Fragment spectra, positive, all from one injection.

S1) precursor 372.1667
STRONG, above 30% of base peak: 108.0546 [C5H6N3+]	134.0711 [C7H8N3+]	162.0673 [C10H10O2+•]	179.0918 [C8H11N4O+]	301.1295 [C15H17N4O3+]	327.1449 [C17H19N4O3+] | MEDIUM, 10-30%: 107.0530	110.0712 [C5H8N3+]	129.1010	136.0494 [C6H6N3O+]	136.0790	152.0806 [C7H10N3O+]	164.0800	181.1027	215.1404 [C13H17N3+•]	281.1363 [C13H19N3O4+•]	283.1362	302.1306
Which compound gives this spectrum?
Tentative composition C18H22N5O4+. Confidence 0.61. Elutes at 2.4 min.

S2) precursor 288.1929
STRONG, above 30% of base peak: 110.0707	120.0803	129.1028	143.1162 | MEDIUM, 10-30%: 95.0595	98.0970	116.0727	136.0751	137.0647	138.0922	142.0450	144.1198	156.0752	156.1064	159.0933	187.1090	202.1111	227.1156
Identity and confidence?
Tentative composition C13H26N3O4+. This scan alone may not settle the call. Much of the strong signal is not assigned to this ion. Elutes at 2.4 min.

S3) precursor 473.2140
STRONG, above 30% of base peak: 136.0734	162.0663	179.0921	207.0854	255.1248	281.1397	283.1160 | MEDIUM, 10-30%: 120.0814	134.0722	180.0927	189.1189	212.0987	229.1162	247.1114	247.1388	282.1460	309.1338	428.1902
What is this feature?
Neutral losses: CH3NO to 428.1902. Small ions: 120.0814 C8H10N+. Elutes at 2.5 min.

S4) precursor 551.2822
STRONG, above 30% of base peak: 120.0802 [C8H10N+]	156.0768 [C6H10N3O2+]	216.0979 [C8H14N3O4+]	219.1490 [C13H19N2O+]	247.1475 [C19H19+]	305.1429 | MEDIUM, 10-30%: 136.0768	183.1147	188.1021 [C7H14N3O3+]	204.0978 [C7H14N3O4+]	213.0850	240.0777	249.0798	263.1368	269.0921 [C15H13N2O3+]	348.1892	350.1210	355.1875
Identity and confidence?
Tentative composition C25H39N6O8+. This spectrum alone may not be enough to confirm it. Confidence 0.53. Elutes at 2.5 min.
Chance of each structure for C25H38N6O8 [M+H]+: CC(C)CC(N)C(=O)NC(CCC(N)=O)C(=O)NCC(=O)NC(Cc1ccccc1)C(=O)NC(CO)C(=O)O (in silico): 0.10; not listed: 0.90

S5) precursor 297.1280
STRONG, above 30% of base peak: 120.0807 [C8H10N+] | MEDIUM, 10-30%: 103.0531 [C8H7+]	110.0702	121.0815	122.0613	136.0747 [C8H10NO+] | WEAK, below 10%: 104.0524 [C4H10NS+]	133.0315 [C5H9O2S+]	137.0773	148.0603	152.0705 [C8H10NO2+]	158.0901	182.0796	203.1205	215.0832 [C9H15N2O2S+]	218.0859	236.1248	264.1024
Annotation?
Ion C14H21N2O3S+, likely [M+H]+ of C14H20N2O3S; structure open. Class: Carboxylic acids and derivatives. Confidence 0.79. Elutes at 2.6 min.
Chance of each structure for C14H20N2O3S [M+H]+: H-Phe-Met-OH, CSCCC(NC(=O)C(N)Cc1ccccc1)C(=O)O: 0.20; not listed: 0.80

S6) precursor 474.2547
STRONG, above 30% of base peak: 129.1026 [C6H13N2O+]	201.1234 [C9H17N2O3+]	229.1184 [C10H17N2O4+]	286.1384 [C12H20N3O5+] | MEDIUM, 10-30%: 136.0744	143.1178 [C7H15N2O+]	157.0982	179.0905 [C7H15O5+]	181.0961 [C9H13N2O2+]	183.1108 [C7H13N5O+•]	202.1267	281.1410 [C18H19NO2+•] | WEAK, below 10%: 156.0997	173.1254	215.1392 [C10H19N2O3+]	216.0996	230.1166 [C14H16NO2+]	471.2784
What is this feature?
Ion C20H36N5O8+, likely [M+H]+ of C20H35N5O8; structure open. This scan alone may not settle the call. Confidence 0.85. Elutes at 2.6 min.

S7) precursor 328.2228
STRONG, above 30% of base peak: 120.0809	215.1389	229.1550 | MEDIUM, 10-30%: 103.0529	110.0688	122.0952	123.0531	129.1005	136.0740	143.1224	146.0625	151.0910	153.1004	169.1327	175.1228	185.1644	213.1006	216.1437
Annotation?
Tentative composition C16H30N3O4+. Elutes at 2.6 min.

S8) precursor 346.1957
STRONG, above 30% of base peak: 141.1020 [C7H13N2O+]	156.1012 [C8H14NO2+]	187.1073 [C8H15N2O3+]	201.1223 [C9H17N2O3+] | MEDIUM, 10-30%: 95.0610 [C5H7N2+]	129.1024 [C6H13N2O+]	130.0855 [C6H12NO2+]	142.0851 [C7H12NO2+]	155.1189	166.0964 [C8H12N3O+]	181.1284	186.1133 [C9H16NO3+]	202.1246	203.1232	211.0867	226.0859	245.1601	311.1026
Identity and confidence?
Tentative composition C15H28N3O6+. This scan alone may not settle the call. Confidence 0.69. Elutes at 2.7 min.
Chance of each structure for C15H27N3O6 [M+H]+: Val-Asp-Ile, CCC(C)C(NC(=O)C(CC(=O)O)NC(=O)C(N)C(C)C)C(=O)O: 0.10; Asp-Val-Leu, CC(C)CC(NC(=O)C(NC(=O)C(N)CC(=O)O)C(C)C)C(=O)O: 0.04; Leu-Asp-Val, CC(C)CC(N)C(=O)NC(CC(=O)O)C(=O)NC(C(=O)O)C(C)C: 0.03; not listed: 0.83

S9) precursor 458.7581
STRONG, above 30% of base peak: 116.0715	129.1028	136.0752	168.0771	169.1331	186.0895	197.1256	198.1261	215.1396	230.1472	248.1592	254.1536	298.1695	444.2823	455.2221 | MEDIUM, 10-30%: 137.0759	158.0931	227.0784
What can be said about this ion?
Small ions: 129.1028 C6H13N2O+. Elutes at 2.7 min.

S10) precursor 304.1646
STRONG, above 30% of base peak: 132.0803 [C9H10N+]	144.0802 [C10H10N+]	159.0912 [C10H11N2+] | MEDIUM, 10-30%: 130.0643 [C9H8N+]	142.0646 [C10H8N+]	160.0939	170.0597 [C11H8NO+]	188.0708 [C11H10NO2+] | WEAK, below 10%: 98.0607 [C5H8NO+]	115.0544 [C9H7+]	117.0573	127.0882	133.0825	145.0843	146.0615	161.0717	241.1306	287.1422
Best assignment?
[M+H]+ of C16H21N3O3; probably tryptophylvaline, CC(C)C(NC(=O)C(N)Cc1c[nH]c2ccccc12)C(=O)O or a near isomer. Class: Carboxylic acids and derivatives. Confidence 0.70. Elutes at 2.8 min.
Chance of each structure for C16H21N3O3 [M+H]+: tryptophylvaline, CC(C)C(NC(=O)C(N)Cc1c[nH]c2ccccc12)C(=O)O: 0.70; not listed: 0.30

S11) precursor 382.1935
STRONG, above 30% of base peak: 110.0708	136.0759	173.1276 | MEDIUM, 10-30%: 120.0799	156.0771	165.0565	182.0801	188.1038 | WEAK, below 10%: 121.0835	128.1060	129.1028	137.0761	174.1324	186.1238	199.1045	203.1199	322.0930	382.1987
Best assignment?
Small ions: 136.0759 C8H10NO+, 129.1028 C6H13N2O+, 120.0799 C8H10N+, 110.0708 C5H8N3+. Elutes at 2.8 min.

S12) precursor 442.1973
STRONG, above 30% of base peak: 110.0719 [C5H8N3+]	215.1386 [C10H19N2O3+]	254.1164 [C16H16NO2+]	269.1274 [C16H17N2O2+]	315.1338 [C17H19N2O4+]	414.2036 [C22H28N3O5+] | MEDIUM, 10-30%: 116.0706 [C5H10NO2+]	120.0795 [C8H10N+]	129.1027 [C6H13N2O+]	136.0754 [C8H10NO+]	183.1136	185.0909 [C8H13N2O3+]	201.1237 [C9H17N2O3+]	216.0963 [C8H14N3O4+]	252.1023 [C16H14NO2+]	298.1058 [C17H16NO4+]	316.1326 [C21H18NO2+]	369.1774
Which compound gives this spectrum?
Tentative composition C23H28N3O6+. This scan alone may not settle the call. Confidence 0.69. Elutes at 2.8 min.

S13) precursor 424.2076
STRONG, above 30% of base peak: 116.0698 [C5H10NO2+]	136.0754 [C8H10NO+]	197.1237	198.0918 [C13H12NO+]	215.1375 [C10H19N2O3+]	264.1219 [C14H18NO4+]	341.1474 [C19H21N2O4+]	389.1663 | MEDIUM, 10-30%: 120.0797 [C8H10N+]	129.1010 [C6H13N2O+]	130.0653 [C9H8N+]	165.0547 [C9H9O3+]	202.0852 [C12H12NO2+]	244.0970 [C14H14NO3+]	263.1372 [C14H19N2O3+]	275.1394 [C15H19N2O3+]	342.1516	390.1726
Annotation?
Ion C20H30N3O7+, likely [M+H]+ of C20H29N3O7; structure open. This scan alone may not settle the call. Confidence 0.73. Elutes at 2.8 min.
Chance of each structure for C20H29N3O7 [M+H]+: Glu-Leu-Tyr, CC(C)CC(NC(=O)C(N)CCC(=O)O)C(=O)NC(Cc1ccc(O)cc1)C(=O)O: 0.25; Leu-Glu-Tyr, CC(C)CC(N)C(=O)NC(CCC(=O)O)C(=O)NC(Cc1ccc(O)cc1)C(=O)O: 0.10; Ile-Glu-Tyr, CCC(C)C(N)C(=O)NC(CCC(=O)O)C(=O)NC(Cc1ccc(O)cc1)C(=O)O: 0.05; Glu-Ile-Tyr, CCC(C)C(NC(=O)C(N)CCC(=O)O)C(=O)NC(Cc1ccc(O)cc1)C(=O)O: 0.04; not listed: 0.56

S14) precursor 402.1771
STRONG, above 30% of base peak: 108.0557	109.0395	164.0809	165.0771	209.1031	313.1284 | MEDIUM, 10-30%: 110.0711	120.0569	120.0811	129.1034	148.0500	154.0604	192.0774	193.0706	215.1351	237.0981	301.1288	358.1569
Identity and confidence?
Small ions: 154.0604 C6H8N3O2+, 120.0811 C8H10N+, 109.0395 C5H5N2O+. Ranked ion formulas (unconfirmed): C19H24N5O5+ (score 0.18, explains 86%). Elutes at 2.9 min.

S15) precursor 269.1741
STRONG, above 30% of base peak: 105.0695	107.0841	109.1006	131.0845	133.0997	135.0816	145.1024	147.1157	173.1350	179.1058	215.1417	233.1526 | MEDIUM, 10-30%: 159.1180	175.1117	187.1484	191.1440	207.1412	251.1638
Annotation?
Neutral losses: H2O to 251.1638, 2 H2O to 233.1526, 3 H2O to 215.1417. Small ions: 147.1157 C11H15+, 109.1006 C8H13+, 105.0695 C8H9+. Elutes at 2.9 min.

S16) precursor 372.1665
STRONG, above 30% of base peak: 108.0558 [C5H6N3+]	110.0706 [C5H8N3+]	134.0710 [C7H8N3+]	162.0674 [C10H10O2+•]	179.0917 [C8H11N4O+]	301.1280 [C15H17N4O3+]	327.1456 [C17H19N4O3+] | MEDIUM, 10-30%: 116.0697 [C5H10NO2+]	120.0807 [C8H10N+]	129.1003	136.0859 [C7H10N3+]	151.0982 [C7H11N4+]	159.0921 [C10H11N2+]	163.0691	255.1257 [C16H17NO2+•]	267.1098 [C11H15N4O4+]	281.1380 [C16H17N4O+]	328.1431
What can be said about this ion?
Tentative composition C18H22N5O4+. Confidence 0.61. Elutes at 3.0 min.

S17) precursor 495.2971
STRONG, above 30% of base peak: 495.2967 [C28H39N4O4+ precursor] | MEDIUM, 10-30%: 155.1177 [C8H15N2O+]	225.0912 [C15H13O2+]	421.2118 [C25H29N2O4+]	452.2538 [C26H34N3O4+]	466.2693 [C27H36N3O4+]	478.2691 [C28H36N3O4+] | WEAK, below 10%: 100.0764 [C5H10NO+]	112.1123 [C7H14N+]	129.1385 [C7H17N2+]	213.0902 [C14H13O2+]	229.2018 [C11H25N4O+]	253.0853 [C16H13O3+]	271.0960	350.1749 [C22H24NO3+]	422.2151	467.2729	479.2721
Which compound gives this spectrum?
Ion C28H39N4O4+, likely [M+H]+ of C28H38N4O4; structure open. Class: Macrolactams. Confidence 0.77. Elutes at 3.0 min.
Chance of each structure for C28H38N4O4 [M+H]+: O=C1CC2NCCCNCCCCN(CCCN1)C(=O)CCc1ccc(O)c(c1)Oc1ccc2cc1 (in silico): 0.17; not listed: 0.83

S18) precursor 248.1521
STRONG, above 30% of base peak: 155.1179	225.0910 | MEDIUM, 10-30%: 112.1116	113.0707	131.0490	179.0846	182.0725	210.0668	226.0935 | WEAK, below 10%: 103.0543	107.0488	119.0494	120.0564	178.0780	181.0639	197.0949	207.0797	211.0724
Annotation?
Small ions: 155.1179 C8H15N2O+, 113.0707 C5H9N2O+, 112.1116 C7H14N+. Elutes at 3.1 min.

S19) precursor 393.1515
STRONG, above 30% of base peak: 216.0878 [C10H10N5O+]	240.0880 [C12H10N5O+]	300.1086 [C14H14N5O3+] | MEDIUM, 10-30%: 120.0795 [C8H10N+]	136.0753 [C8H10NO+]	166.0859 [C9H12NO2+]	182.0806 [C9H12NO3+]	185.1639	217.0900	231.1109	241.0903	246.0982	272.1139	279.1349 | WEAK, below 10%: 201.1245	204.0881 [C9H10N5O+]	230.1034 [C11H12N5O+]	301.1109
Best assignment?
Tentative composition C16H21N6O6+. This scan alone may not settle the call. Confidence 0.72. Elutes at 3.1 min.
Chance of each structure for C16H20N6O6 [M+H]+: COC(=O)NC(C(=O)OC)C(O)Cc1c(C)nc2n(C)c3nc[nH]c3c(=O)n12: 0.25; not listed: 0.75

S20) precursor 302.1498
STRONG, above 30% of base peak: 132.0805 [C9H10N+]	159.0915 [C10H11N2+] | MEDIUM, 10-30%: 130.0652 [C9H8N+]	142.0648 [C10H8N+]	143.1177 [C7H15N2O+]	144.0807 [C10H10N+]	160.0949	170.0596 [C11H8NO+] | WEAK, below 10%: 114.0555 [C5H8NO2+]	115.0538 [C9H7+]	116.0690	117.0583	120.0804 [C8H10N+]	125.0718	133.0842	172.0733	188.0688	285.1246 [C16H17N2O3+]
Best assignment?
[M+H]+ of C16H19N3O3; probably trp-pro, NC(Cc1c[nH]c2ccccc12)C(=O)N1CCCC1C(=O)O or a near isomer. Class: Carboxylic acids and derivatives. Confidence 0.83. Elutes at 3.1 min.
Chance of each structure for C16H19N3O3 [M+H]+: trp-pro, NC(Cc1c[nH]c2ccccc12)C(=O)N1CCCC1C(=O)O: 0.83; not listed: 0.17

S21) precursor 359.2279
STRONG, above 30% of base peak: 141.1026 [C7H13N2O+]	155.1164	183.1120 [C9H15N2O2+]	200.1391 [C9H18N3O2+]	229.1528 [C11H21N2O3+] | MEDIUM, 10-30%: 110.0693	120.0802 [C8H10N+]	132.1021 [C6H14NO2+]	136.0750 [C8H10NO+]	166.0871	213.1217 [C10H17N2O3+]	279.1736 | WEAK, below 10%: 98.0231 [C4H4NO2+]	116.0713 [C5H10NO2+]	129.1010 [C6H13N2O+]	184.1172	228.1278	255.1675
Which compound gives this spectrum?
Tentatively Asn-Ile-Leu, CCC(C)C(NC(=O)C(N)CC(N)=O)C(=O)NC(CC(C)C)C(=O)O or a related isomer (C16H30N4O5, [M+H]+). This scan alone may not settle the call. Confidence 0.50. Elutes at 3.2 min.

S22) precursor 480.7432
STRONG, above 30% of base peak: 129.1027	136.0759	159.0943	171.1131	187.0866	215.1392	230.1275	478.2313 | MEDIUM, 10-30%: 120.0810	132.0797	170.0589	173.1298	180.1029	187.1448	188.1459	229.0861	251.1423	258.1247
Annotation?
Small ions: 136.0759 C8H10NO+, 132.0797 C9H10N+, 129.1027 C6H13N2O+, 120.0810 C8H10N+. Elutes at 3.3 min.

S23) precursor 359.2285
STRONG, above 30% of base peak: 141.1012 [C7H13N2O+]	155.1180 [C8H15N2O+]	183.1120 [C9H15N2O2+]	200.1393 [C9H18N3O2+] | MEDIUM, 10-30%: 98.0234 [C4H4NO2+]	110.0712 [C5H8N3+]	116.0701 [C5H10NO2+]	120.0808 [C8H10N+]	129.1013 [C6H13N2O+]	130.0853 [C6H12NO2+]	132.1023 [C6H14NO2+]	138.0920 [C8H12NO+]	166.0850	201.1386 [C13H17N2+]	213.1210	217.1356	229.1529 [C11H21N2O3+] | WEAK, below 10%: 172.1156
What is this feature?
Tentatively Asn-Ile-Leu, CCC(C)C(NC(=O)C(N)CC(N)=O)C(=O)NC(CC(C)C)C(=O)O or a related isomer (C16H30N4O5, [M+H]+). This scan alone may not settle the call. Confidence 0.51. Elutes at 3.3 min.

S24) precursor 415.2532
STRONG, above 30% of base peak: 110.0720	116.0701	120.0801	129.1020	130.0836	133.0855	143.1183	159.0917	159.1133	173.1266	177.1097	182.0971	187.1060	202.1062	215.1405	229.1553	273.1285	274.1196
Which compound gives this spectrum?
Small ions: 143.1183 C7H15N2O+, 120.0801 C8H10N+, 116.0701 C5H10NO2+. Elutes at 3.4 min.

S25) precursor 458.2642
STRONG, above 30% of base peak: 120.0794	136.0754 [C8H10NO+]	206.1171 [C12H16NO2+]	222.1113 [C12H16NO3+]	229.1501	247.1077 [C13H15N2O3+]	458.2651 [C25H36N3O5+ precursor] | MEDIUM, 10-30%: 110.0708 [C5H8N3+]	129.1014 [C6H13N2O+]	177.1066	197.1294	201.1243	215.1396 [C10H19N2O3+]	223.1160	269.1263 [C16H17N2O2+]	293.1866 [C16H25N2O3+]	351.0851	441.2399 [C25H33N2O5+]
What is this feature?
Tentative composition C25H36N3O5+. Confidence 0.55. Elutes at 3.4 min.

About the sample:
The study covers: Homo sapiens, Rattus norvegicus
MS platform: maXis
Preparation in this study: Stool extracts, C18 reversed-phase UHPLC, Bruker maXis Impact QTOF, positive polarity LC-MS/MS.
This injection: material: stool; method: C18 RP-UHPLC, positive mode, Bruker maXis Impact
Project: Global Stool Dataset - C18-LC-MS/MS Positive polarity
